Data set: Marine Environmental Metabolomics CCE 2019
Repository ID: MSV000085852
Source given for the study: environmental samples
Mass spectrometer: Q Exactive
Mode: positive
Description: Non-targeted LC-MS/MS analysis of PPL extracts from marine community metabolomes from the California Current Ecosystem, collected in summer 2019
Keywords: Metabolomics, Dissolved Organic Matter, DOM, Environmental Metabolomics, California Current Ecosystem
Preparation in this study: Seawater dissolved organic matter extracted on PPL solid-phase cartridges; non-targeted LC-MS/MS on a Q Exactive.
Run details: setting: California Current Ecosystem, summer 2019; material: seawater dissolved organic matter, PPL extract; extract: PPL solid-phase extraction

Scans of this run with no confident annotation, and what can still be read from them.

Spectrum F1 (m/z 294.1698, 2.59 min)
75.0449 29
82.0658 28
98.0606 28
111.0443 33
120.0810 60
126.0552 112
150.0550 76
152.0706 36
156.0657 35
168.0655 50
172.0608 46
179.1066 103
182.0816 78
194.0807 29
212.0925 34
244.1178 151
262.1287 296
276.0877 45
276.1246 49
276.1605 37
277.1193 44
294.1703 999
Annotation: Composition C16H24NO4+; not identified further. This scan alone may not settle the call.
Peak assignments: m/z 75.0449 C3H7O2+; m/z 82.0658 C5H8N+; m/z 98.0606 C5H8NO+ (C11H16O3 lost); m/z 111.0443 C6H7O2+ (C10H17NO2 lost); m/z 120.0810 C8H10N+ (C8H14O4 lost); m/z 126.0552 C6H8NO2+ (C10H16O2 lost); m/z 150.0550 C8H8NO2+ (C8H16O2 lost); m/z 152.0706 C8H10NO2+ (C8H14O2 lost); m/z 156.0657 C7H10NO3+ (C9H14O lost); m/z 168.0655 C8H10NO3+ (C8H14O lost); m/z 172.0608 C7H10NO4+ (C9H14 lost); m/z 179.1066 C11H15O2+ (C5H9NO2 lost); m/z 182.0816 C9H12NO3+ (C7H12O lost); m/z 212.0925 C10H14NO4+ (C6H10 lost); m/z 276.1605 C16H22NO3+ (H2O lost); m/z 294.1703 C16H24NO4+ (precursor)

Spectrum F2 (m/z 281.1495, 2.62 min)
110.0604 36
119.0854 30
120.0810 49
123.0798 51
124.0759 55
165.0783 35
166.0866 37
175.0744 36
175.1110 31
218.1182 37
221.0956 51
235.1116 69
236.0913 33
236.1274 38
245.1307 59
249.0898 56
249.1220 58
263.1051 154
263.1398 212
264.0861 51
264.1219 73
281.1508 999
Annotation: Composition C14H21N2O4+; not identified further. This scan alone may not settle the call.
Peak assignments: m/z 110.0604 C6H8NO+ (C8H13NO3 lost); m/z 119.0854 C9H11+ (C5H10N2O4 lost); m/z 120.0810 C8H10N+ (C6H11NO4 lost); m/z 124.0759 C7H10NO+ (C7H11NO3 lost); m/z 165.0783 C9H11NO2+•; m/z 166.0866 C9H12NO2+ (C5H9NO2 lost); m/z 218.1182 C13H16NO2+ (CH5NO2 lost); m/z 263.1398 C14H19N2O3+ (H2O lost); m/z 281.1508 C14H21N2O4+ (precursor)

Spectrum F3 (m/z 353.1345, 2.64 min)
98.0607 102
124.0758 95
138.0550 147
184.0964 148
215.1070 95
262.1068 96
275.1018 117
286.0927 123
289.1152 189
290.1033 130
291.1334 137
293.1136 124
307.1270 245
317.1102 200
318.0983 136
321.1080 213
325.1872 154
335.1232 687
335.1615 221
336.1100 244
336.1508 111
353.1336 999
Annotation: Composition C16H21N2O7+; not identified further.
